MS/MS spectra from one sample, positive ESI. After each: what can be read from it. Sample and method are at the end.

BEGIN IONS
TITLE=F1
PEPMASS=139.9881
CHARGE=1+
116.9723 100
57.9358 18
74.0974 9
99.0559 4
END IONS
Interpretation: Likely inorganic or metal-containing ion. This scan alone may not settle the call. tR 322 s.

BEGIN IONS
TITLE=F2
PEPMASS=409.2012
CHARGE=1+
409.2013 100 C25H29O5+ (precursor)
391.1905 92 C25H27O4+
337.1438 70 C21H21O4+
105.0704 42 C8H9+
205.0858 24 C12H13O3+
91.0548 24 C7H7+
319.1322 21
373.1795 21
259.1339 13 C16H19O3+
343.1331 5 C23H19O3+
END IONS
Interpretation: Ion C25H29O5+, likely [M+H]+ of C25H28O5; structure open. tR 322 s.

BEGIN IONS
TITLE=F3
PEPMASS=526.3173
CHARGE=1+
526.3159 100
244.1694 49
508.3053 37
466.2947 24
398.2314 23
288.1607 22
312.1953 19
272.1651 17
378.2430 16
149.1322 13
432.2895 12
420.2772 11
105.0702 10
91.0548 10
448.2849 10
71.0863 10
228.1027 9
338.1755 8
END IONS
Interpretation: Fragments with one fitting formula: 105.0702 C8H9+, 91.0548 C7H7+, 71.0863 C5H11+. Possible markers: 91.0548 (benzyl or tropylium). No formula scored well. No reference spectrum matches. tR 323 s.

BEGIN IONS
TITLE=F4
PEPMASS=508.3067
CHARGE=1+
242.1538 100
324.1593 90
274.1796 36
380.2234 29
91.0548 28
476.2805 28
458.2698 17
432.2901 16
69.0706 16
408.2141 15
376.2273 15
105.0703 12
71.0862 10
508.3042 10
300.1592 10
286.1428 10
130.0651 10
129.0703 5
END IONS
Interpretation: Ion formula probably C31H42NO5+. This scan alone may not settle the call. tR 323 s.

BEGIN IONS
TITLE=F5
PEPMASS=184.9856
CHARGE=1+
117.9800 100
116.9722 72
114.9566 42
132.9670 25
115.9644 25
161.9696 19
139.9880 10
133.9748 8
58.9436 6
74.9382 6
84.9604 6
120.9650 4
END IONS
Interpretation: Likely inorganic or metal-containing ion. tR 324 s.

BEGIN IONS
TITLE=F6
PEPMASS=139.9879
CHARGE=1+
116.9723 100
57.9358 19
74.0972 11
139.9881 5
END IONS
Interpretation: Likely inorganic or metal-containing ion. This scan alone may not settle the call. tR 325 s.

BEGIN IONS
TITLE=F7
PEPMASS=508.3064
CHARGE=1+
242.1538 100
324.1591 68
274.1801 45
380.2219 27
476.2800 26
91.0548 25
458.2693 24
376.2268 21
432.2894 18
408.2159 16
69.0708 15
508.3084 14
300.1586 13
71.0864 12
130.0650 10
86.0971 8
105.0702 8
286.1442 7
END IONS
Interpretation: Ion formula probably C31H42NO5+. This scan alone may not settle the call. tR 325 s.

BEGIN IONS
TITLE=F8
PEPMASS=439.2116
439.2111 100 C26H31O6+ (precursor)
105.0703 89 C8H9+
299.0909 73
195.0284 67
131.0493 61 C9H7O+
91.0547 58 C7H7+
407.1849 44
69.0706 43 C5H9+
213.0385 38
371.1486 35
249.0750 33
165.0910 32 C10H13O2+
231.0655 30 C13H11O4+
303.1227 28 C17H19O5+
365.1389 18 C22H21O5+
285.1121 17
267.0858 10
311.1278 10 C19H19O4+
END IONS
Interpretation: Ion formula probably C26H31O6+. tR 326 s.

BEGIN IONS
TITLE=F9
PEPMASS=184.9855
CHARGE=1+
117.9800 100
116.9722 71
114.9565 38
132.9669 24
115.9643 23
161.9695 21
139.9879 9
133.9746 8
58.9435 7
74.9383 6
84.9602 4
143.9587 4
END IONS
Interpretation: Likely inorganic or metal-containing ion. tR 327 s.

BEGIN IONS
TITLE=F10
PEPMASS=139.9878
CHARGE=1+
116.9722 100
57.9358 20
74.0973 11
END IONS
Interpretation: Likely inorganic or metal-containing ion. This scan alone may not settle the call. tR 327 s.

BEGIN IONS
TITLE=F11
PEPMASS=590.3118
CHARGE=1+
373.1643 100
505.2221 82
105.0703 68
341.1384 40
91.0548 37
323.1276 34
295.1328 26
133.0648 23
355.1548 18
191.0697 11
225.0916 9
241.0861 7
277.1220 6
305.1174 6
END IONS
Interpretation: Fragments with one fitting formula: 105.0703 C8H9+, 91.0548 C7H7+. Possible markers: 91.0548 (benzyl or tropylium). No formula scored well. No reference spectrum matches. tR 328 s.

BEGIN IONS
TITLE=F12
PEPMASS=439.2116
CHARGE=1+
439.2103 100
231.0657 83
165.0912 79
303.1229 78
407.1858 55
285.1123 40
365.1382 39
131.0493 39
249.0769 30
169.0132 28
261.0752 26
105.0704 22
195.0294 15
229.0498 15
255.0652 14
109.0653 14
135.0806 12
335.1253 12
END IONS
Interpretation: Precursor loses CH4O to 407.1858. Fragments with one fitting formula: 109.0653 C7H9O+, 105.0704 C8H9+. No formula scored well. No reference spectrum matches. tR 328 s.

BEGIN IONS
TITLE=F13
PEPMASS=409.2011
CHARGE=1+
409.2004 100 C25H29O5+ (precursor)
337.1443 46 C21H21O4+
105.0703 20 C8H9+
205.0854 20
319.1322 20
391.1905 18 C25H27O4+
91.0551 17 C7H7+
259.1339 11 C16H19O3+
91.9731 4
277.1451 4 C16H21O4+
157.0642 3
335.1251 3
127.0751 3 C7H11O2+
336.2696 3
203.0706 3 C12H11O3+
345.7042 2
131.0492 2 C9H7O+
109.0655 2 C7H9O+
END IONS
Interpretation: Ion C25H29O5+, likely [M+H]+ of C25H28O5; structure open. tR 329 s.

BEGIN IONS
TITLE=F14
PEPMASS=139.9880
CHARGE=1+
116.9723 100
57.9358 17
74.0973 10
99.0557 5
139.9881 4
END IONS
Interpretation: Likely inorganic or metal-containing ion. This scan alone may not settle the call. tR 329 s.

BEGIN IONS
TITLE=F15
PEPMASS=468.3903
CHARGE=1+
89.0604 100
133.0860 46
451.3637 45 C24H51O7+
283.1745 27
71.0864 21 C5H11+
57.0708 16 C4H9+
85.1019 14 C6H13+
177.1118 10
257.2475 5 C16H33O2+
378.0143 4
451.4210 4
END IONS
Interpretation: Tentatively Hexaethylene glycol monododecyl ether, CCCCCCCCCCCCOCCOCCOCCOCCOCCOCCO or a related isomer (C24H50O7, [M+NH4]+). Likely class: Organooxygen compounds. tR 330 s.
Ranked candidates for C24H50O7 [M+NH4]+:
  Hexaethylene glycol monododecyl ether, CCCCCCCCCCCCOCCOCCOCCOCCOCCOCCO: 0.66
  none of these: 0.34

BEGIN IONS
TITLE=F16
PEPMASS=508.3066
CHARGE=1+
242.1540 100 C16H20NO+
324.1595 65 C20H22NO3+
274.1803 40 C17H24NO2+
91.0549 26 C7H7+
476.2800 24 C30H38NO4+
380.2221 21 C24H30NO3+
376.2270 21 C22H32O5+•
432.2907 19 C29H38NO2+
458.2689 17 C30H36NO3+
69.0708 16 C5H9+
408.2164 15
508.3051 15 C31H42NO5+ (precursor)
71.0864 12 C5H11+
130.0651 11 C9H8N+
86.0972 9 C5H12N+
105.0704 8 C8H9+
286.1456 7 C17H20NO3+
300.1591 7
END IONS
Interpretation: Ion formula probably C31H42NO5+. This scan alone may not settle the call. tR 330 s.

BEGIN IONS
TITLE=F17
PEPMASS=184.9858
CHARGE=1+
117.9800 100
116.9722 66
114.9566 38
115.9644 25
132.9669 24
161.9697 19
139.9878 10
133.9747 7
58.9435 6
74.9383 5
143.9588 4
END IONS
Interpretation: Likely inorganic or metal-containing ion. tR 330 s.

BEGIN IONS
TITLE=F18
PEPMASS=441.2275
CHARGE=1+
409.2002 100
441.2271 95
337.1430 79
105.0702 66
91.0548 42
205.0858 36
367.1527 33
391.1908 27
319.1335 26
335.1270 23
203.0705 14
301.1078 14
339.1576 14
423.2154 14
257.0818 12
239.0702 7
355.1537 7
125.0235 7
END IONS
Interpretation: Ion C26H33O6+, likely [M+H]+ of C26H32O6; structure open. tR 330 s.

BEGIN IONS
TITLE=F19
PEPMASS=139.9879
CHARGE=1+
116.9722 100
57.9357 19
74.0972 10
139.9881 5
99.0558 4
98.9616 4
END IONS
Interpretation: Likely inorganic or metal-containing ion. This scan alone may not settle the call. tR 332 s.

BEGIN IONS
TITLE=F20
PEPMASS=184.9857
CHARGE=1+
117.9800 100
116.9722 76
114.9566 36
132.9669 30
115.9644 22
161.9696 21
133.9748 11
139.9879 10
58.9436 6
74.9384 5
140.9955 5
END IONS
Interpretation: Likely inorganic or metal-containing ion. tR 332 s.

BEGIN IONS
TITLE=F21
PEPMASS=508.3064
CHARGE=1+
476.2800 100 C30H38NO4+
319.1324 30
508.3066 27 C31H42NO5+ (precursor)
242.1534 20
109.0651 19 C7H9O+
324.1592 19
91.0549 16 C7H7+
235.1330 13 C14H19O3+
404.2222 12 C26H30NO3+
130.0653 12 C9H8N+
105.0705 11 C8H9+
163.0757 10 C10H11O2+
81.0710 8 C6H9+
175.0758 5 C11H11O2+
373.1832 5
274.1812 4 C17H24NO2+
217.1214 4
END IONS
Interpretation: Ion formula probably C31H42NO5+. tR 332 s.

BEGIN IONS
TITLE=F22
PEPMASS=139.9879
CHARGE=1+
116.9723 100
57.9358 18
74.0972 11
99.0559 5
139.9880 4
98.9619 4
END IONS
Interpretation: Likely inorganic or metal-containing ion. This scan alone may not settle the call. tR 334 s.

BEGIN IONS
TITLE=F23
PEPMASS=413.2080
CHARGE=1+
204.1020 100 C12H14NO2+
413.2067 65 C23H29N2O5+ (precursor)
222.1123 16
173.0836 15 C11H11NO+•
105.0704 15 C8H9+
189.0781 9
END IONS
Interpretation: Tentatively Reserpiline, COC(=O)C1=COC(C)C2CN3CCc4c([nH]c5cc(OC)c(OC)cc45)C3CC12 (C23H28N2O5, [M+H]+). tR 334 s.
Ranked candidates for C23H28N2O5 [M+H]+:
  Reserpiline, COC(=O)C1=COC(C)C2CN3CCc4c([nH]c5cc(OC)c(OC)cc45)C3CC12: 0.58
  none of these: 0.42

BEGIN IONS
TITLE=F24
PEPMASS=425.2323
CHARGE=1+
301.1071 100 C17H17O5+
169.0496 43 C8H9O4+
181.0496 42 C9H9O4+
357.1695 41
237.1120 40
283.0966 35 C17H15O4+
91.0548 18 C7H7+
337.1431 18
69.0708 12 C5H9+
105.0704 12 C8H9+
393.2073 11 C25H29O4+
268.0721 8
205.0862 6 C12H13O3+
END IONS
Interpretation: Ion C26H33O5+, likely [M+H]+ of C26H32O5; structure open. tR 334 s.
Ranked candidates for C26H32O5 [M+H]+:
  COC1(CC=C(C)C)C(=O)C(C(=O)CCc2ccccc2)=C(O)C(CC=C(C)C)=C1O: 0.28
  none of these: 0.72

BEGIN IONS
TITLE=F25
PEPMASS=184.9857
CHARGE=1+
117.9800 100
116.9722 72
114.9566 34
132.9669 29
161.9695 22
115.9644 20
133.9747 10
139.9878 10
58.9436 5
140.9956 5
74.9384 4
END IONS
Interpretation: Likely inorganic or metal-containing ion. tR 335 s.

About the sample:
Species: Secamone ligustrifolia
MS platform: Q Exactive
Sample metadata: material: leaves; method: Q Exactive, reverse phase C18, ESI positive; extract: ethyl acetate (100%)
Study: sdiv ecometabolomics toydataset
Accession: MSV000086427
